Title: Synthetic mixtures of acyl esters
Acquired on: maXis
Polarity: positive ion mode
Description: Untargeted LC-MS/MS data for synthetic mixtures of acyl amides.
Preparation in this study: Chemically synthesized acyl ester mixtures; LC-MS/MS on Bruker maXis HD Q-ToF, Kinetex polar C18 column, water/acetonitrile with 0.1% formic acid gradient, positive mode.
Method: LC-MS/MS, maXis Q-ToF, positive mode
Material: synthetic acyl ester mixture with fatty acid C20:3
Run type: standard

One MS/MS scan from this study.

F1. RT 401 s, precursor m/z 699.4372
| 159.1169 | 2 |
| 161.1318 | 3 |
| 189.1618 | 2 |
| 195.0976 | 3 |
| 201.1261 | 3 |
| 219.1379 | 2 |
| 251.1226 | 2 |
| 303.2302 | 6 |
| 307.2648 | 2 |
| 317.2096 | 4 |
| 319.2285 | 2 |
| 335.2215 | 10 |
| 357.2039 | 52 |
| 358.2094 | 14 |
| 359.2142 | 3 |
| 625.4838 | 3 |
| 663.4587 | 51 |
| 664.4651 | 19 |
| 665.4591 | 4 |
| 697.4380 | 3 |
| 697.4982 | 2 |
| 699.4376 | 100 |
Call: Mass differences fit HCl to 663.4587.
